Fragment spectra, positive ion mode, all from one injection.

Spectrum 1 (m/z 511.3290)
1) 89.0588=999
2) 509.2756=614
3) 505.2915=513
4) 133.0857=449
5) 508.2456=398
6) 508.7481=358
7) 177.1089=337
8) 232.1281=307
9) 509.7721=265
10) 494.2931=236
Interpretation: Small ions: 133.0857 C6H13O3+, 89.0588 C4H9O2+. Commonly read as 133.0857 (polyethylene glycol unit), 89.0588 (polyethylene glycol unit), though other structures fit. tR 3.5 min.

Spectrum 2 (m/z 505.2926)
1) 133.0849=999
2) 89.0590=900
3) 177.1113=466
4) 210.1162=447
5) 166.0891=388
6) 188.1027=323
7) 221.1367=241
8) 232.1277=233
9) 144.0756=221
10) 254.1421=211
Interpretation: Small ions: 144.0756 C5H10N3O2+, 89.0590 C4H9O2+. Commonly read as 89.0590 (polyethylene glycol unit), though other structures fit. tR 3.5 min.

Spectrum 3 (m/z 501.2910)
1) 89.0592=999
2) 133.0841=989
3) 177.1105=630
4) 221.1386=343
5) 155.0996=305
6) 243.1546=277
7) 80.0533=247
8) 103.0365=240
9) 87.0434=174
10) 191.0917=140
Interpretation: Tentative composition C22H45O12+. This scan alone may not settle the call. tR 3.5 min.

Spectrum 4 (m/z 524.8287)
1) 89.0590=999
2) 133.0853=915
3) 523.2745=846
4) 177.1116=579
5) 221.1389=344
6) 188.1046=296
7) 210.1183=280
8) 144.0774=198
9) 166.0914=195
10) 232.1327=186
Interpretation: Small ions: 133.0853 C6H13O3+, 89.0590 C4H9O2+. Commonly read as 133.0853 (polyethylene glycol unit), 89.0590 (polyethylene glycol unit), though other structures fit. tR 3.5 min.

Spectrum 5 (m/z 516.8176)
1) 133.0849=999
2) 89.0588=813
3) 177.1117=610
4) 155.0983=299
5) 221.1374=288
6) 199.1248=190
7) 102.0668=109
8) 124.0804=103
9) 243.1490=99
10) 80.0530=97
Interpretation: Small ions: 89.0588 C4H9O2+. Commonly read as 89.0588 (polyethylene glycol unit), though other structures fit. tR 3.5 min.

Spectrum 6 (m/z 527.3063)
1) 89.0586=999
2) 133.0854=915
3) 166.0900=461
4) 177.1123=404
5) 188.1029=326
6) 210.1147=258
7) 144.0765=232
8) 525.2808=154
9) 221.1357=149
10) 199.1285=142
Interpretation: Tentative composition C24H47O12+. This scan alone may not settle the call. tR 3.5 min.
Peak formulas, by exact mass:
133.0854 = C6H13O3+
89.0586 = C4H9O2+

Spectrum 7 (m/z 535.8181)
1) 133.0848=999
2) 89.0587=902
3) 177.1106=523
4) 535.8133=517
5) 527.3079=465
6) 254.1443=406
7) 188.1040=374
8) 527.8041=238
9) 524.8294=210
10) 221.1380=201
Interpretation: Small ions: 89.0587 C4H9O2+. Commonly read as 89.0587 (polyethylene glycol unit), though other structures fit. tR 3.5 min.

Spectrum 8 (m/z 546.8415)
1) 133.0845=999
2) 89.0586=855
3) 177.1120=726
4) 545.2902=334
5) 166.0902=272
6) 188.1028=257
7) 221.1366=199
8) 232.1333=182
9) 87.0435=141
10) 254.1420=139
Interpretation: Small ions: 89.0586 C4H9O2+, 87.0435 C4H7O2+. Commonly read as 89.0586 (polyethylene glycol unit), though other structures fit. tR 3.5 min.

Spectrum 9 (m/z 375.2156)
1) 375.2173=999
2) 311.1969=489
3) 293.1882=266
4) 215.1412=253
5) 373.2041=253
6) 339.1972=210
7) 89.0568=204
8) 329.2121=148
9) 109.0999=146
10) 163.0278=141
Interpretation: Small ions: 109.0999 C8H13+. tR 3.5 min.

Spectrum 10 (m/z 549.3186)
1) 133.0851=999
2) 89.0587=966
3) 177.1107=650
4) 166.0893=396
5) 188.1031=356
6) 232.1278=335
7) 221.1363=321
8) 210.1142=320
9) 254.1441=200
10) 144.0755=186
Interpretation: Small ions: 144.0755 C5H10N3O2+, 133.0851 C6H13O3+, 89.0587 C4H9O2+. Commonly read as 133.0851 (polyethylene glycol unit), 89.0587 (polyethylene glycol unit), though other structures fit. tR 3.6 min.

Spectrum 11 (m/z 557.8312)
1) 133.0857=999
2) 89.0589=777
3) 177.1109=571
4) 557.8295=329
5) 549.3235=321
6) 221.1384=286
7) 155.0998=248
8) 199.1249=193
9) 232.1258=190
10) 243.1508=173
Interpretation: Small ions: 133.0857 C6H13O3+, 89.0589 C4H9O2+. Commonly read as 133.0857 (polyethylene glycol unit), 89.0589 (polyethylene glycol unit), though other structures fit. tR 3.6 min.

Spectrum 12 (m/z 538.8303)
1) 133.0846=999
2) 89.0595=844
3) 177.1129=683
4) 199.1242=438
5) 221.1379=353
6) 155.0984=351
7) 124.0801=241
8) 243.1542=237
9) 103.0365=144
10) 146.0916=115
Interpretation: Small ions: 146.0916 C5H12N3O2+, 89.0595 C4H9O2+. Commonly read as 89.0595 (polyethylene glycol unit), though other structures fit. tR 3.6 min.

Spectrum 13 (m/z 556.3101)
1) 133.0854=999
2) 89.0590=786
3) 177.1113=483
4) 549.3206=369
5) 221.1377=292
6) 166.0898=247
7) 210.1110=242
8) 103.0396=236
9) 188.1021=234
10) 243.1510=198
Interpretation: Small ions: 133.0854 C6H13O3+, 89.0590 C4H9O2+. Commonly read as 133.0854 (polyethylene glycol unit), 89.0590 (polyethylene glycol unit), though other structures fit. tR 3.6 min.

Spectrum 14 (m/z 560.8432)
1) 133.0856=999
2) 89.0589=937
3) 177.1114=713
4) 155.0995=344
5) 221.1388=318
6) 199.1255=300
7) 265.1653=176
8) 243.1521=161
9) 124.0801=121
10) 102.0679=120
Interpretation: Small ions: 133.0856 C6H13O3+, 89.0589 C4H9O2+. Commonly read as 133.0856 (polyethylene glycol unit), 89.0589 (polyethylene glycol unit), though other structures fit. tR 3.6 min.

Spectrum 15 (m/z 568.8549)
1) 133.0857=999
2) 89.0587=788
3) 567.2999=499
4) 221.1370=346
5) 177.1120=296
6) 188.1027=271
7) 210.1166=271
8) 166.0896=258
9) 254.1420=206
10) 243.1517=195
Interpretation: Small ions: 133.0857 C6H13O3+, 89.0587 C4H9O2+. Commonly read as 133.0857 (polyethylene glycol unit), 89.0587 (polyethylene glycol unit), though other structures fit. tR 3.6 min.

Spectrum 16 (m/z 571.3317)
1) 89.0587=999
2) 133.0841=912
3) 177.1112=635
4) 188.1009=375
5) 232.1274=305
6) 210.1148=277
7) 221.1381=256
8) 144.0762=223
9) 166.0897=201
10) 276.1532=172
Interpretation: Tentative composition C26H51O13+. This ion alone may not settle the call. tR 3.6 min.

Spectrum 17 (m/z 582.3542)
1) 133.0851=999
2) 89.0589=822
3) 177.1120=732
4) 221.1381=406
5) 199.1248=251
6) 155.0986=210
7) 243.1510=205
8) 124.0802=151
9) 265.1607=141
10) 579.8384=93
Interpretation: Small ions: 133.0851 C6H13O3+, 89.0589 C4H9O2+. Commonly read as 133.0851 (polyethylene glycol unit), 89.0589 (polyethylene glycol unit), though other structures fit. tR 3.6 min.

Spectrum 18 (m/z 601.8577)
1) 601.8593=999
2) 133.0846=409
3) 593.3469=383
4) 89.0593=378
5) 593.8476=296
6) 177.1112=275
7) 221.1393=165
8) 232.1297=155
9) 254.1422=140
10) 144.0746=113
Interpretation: Small ions: 89.0593 C4H9O2+. Commonly read as 89.0593 (polyethylene glycol unit), though other structures fit. tR 3.6 min.

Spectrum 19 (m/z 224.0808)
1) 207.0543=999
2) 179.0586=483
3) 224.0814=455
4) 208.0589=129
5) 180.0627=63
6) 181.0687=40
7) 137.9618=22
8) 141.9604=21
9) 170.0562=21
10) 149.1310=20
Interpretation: Likely phenazine-1-carboxamide, NC(=O)c1cccc2nc3ccccc3nc12 (C13H9N3O, [M+H]+). Class: Diazanaphthalenes. This scan alone may not settle the call. tR 3.6 min.
Possible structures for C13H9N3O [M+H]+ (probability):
phenazine-1-carboxamide, NC(=O)c1cccc2nc3ccccc3nc12 0.83
not listed 0.17
Peak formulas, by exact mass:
224.0814 = C13H10N3O+ precursor
207.0543 = C13H7N2O+ (NH3 lost)
179.0586 = C12H7N2+ (CH3NO lost)

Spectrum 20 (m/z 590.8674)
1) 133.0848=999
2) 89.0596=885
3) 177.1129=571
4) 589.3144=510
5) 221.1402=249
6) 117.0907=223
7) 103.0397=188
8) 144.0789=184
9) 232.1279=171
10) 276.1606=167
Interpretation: Small ions: 117.0907 C6H13O2+, 89.0596 C4H9O2+. Commonly read as 89.0596 (polyethylene glycol unit), though other structures fit. tR 3.6 min.

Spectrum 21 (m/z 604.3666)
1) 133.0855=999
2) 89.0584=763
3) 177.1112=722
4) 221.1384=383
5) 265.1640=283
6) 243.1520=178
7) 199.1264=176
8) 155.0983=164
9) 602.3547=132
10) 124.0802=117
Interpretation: Tentative composition C30H54NO11+. This scan alone may not settle the call. tR 3.6 min.
Peak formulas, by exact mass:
265.1640 = C12H25O6+
177.1112 = C8H17O4+
133.0855 = C6H13O3+
89.0584 = C4H9O2+

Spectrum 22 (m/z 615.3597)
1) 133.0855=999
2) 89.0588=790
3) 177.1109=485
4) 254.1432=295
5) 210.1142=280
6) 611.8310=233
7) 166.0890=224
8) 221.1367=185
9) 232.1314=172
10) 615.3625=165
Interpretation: Small ions: 133.0855 C6H13O3+, 89.0588 C4H9O2+. Commonly read as 133.0855 (polyethylene glycol unit), 89.0588 (polyethylene glycol unit), though other structures fit. tR 3.6 min.

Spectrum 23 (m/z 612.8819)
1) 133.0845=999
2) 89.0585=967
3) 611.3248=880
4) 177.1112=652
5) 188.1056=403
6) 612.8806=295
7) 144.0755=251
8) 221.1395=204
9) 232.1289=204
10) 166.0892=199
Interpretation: Small ions: 144.0755 C5H10N3O2+, 89.0585 C4H9O2+. Commonly read as 89.0585 (polyethylene glycol unit), though other structures fit. tR 3.6 min.

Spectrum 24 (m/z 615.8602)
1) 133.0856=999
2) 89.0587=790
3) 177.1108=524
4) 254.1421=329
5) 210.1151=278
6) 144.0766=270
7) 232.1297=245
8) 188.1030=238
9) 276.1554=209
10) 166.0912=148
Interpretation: Small ions: 133.0856 C6H13O3+, 89.0587 C4H9O2+. Commonly read as 133.0856 (polyethylene glycol unit), 89.0587 (polyethylene glycol unit), though other structures fit. tR 3.6 min.

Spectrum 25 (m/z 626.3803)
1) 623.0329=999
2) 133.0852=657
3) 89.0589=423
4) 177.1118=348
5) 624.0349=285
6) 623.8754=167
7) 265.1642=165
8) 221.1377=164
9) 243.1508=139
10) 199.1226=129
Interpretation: Small ions: 133.0852 C6H13O3+, 89.0589 C4H9O2+. Commonly read as 133.0852 (polyethylene glycol unit), 89.0589 (polyethylene glycol unit), though other structures fit. tR 3.7 min.

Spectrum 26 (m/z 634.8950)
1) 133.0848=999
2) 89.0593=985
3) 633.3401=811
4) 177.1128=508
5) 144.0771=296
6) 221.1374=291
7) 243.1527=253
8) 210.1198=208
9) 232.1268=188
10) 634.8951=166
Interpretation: Small ions: 89.0593 C4H9O2+. Commonly read as 89.0593 (polyethylene glycol unit), though other structures fit. tR 3.7 min.

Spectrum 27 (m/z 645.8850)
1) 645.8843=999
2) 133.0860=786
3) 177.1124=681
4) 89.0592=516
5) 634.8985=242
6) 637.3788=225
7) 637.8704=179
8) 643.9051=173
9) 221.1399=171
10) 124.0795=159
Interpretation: Small ions: 89.0592 C4H9O2+. Commonly read as 89.0592 (polyethylene glycol unit), though other structures fit. tR 3.7 min.

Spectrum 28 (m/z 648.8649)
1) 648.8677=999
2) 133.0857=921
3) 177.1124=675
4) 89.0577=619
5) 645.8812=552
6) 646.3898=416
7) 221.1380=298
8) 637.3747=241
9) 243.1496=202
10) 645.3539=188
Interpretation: Small ions: 133.0857 C6H13O3+. Commonly read as 133.0857 (polyethylene glycol unit), though other structures fit. tR 3.7 min.

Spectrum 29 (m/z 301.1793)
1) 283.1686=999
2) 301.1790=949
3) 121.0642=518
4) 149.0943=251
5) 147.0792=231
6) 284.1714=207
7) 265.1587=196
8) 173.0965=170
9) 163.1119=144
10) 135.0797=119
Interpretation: The ion is C19H25O3+. This scan alone may not settle the call. tR 3.7 min.
Possible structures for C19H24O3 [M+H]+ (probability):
Testolactone, CC12CCC3C(CCC4=CC(=O)C=CC43C)C1CCC(=O)O2 0.23
CC12C=CC(=O)C=C1CCC1C2C(O)CC2(C)C(=O)CCC12 0.10
14-Hydroxyandrosta-1,4-diene-3,17-dione, CC12C=CC(=O)C=C1CCC1C2CCC2(C)C(=O)CCC12O 0.10
adrenosterone, CC12CC(=O)C3C(CCC4=CC(=O)CCC43C)C1CCC2=O 0.09
not listed 0.48
Peak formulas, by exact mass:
301.1790 = C19H25O3+ precursor
283.1686 = C19H23O2+ (H2O lost)
149.0943 = C10H13O+
147.0792 = C10H11O+
135.0797 = C9H11O+
121.0642 = C8H9O+

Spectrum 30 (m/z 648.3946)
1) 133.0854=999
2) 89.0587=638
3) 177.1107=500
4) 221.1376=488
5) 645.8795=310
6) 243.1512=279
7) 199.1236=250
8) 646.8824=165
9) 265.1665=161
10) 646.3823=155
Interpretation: Tentative composition C32H58NO12+. This scan alone may not settle the call. tR 3.7 min.
Peak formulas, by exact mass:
265.1665 = C15H23NO3+•
221.1376 = C10H21O5+
177.1107 = C8H17O4+
133.0854 = C6H13O3+
89.0587 = C4H9O2+

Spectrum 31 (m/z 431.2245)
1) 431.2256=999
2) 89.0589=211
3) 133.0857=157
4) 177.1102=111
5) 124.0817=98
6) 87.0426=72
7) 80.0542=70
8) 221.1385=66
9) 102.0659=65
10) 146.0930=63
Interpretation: Small ions: 133.0857 C6H13O3+, 89.0589 C4H9O2+. Commonly read as 133.0857 (polyethylene glycol unit), 89.0589 (polyethylene glycol unit), though other structures fit. tR 3.7 min.

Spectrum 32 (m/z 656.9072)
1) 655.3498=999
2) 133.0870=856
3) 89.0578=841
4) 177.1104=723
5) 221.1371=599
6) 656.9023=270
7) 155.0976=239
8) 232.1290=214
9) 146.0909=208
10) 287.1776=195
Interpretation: Small ions: 146.0909 C5H12N3O2+. tR 3.7 min.

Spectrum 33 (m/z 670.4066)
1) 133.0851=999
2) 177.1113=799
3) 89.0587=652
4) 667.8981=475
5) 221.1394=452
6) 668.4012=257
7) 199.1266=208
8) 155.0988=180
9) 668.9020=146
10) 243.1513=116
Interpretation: Small ions: 133.0851 C6H13O3+, 89.0587 C4H9O2+. Commonly read as 133.0851 (polyethylene glycol unit), 89.0587 (polyethylene glycol unit), though other structures fit. tR 3.7 min.

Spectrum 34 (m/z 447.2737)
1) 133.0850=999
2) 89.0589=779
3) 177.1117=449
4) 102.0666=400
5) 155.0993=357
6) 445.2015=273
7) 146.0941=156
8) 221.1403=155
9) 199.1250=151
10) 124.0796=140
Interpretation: Tentative composition C26H39O6+. This ion alone may not settle the call. tR 3.7 min.

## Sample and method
Organism or sample type: Homo sapiens
Acquired on: maXis impact HD
Sample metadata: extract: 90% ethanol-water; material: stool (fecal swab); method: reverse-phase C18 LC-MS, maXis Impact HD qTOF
Project: American Gut Phase 1 - Metabolomics
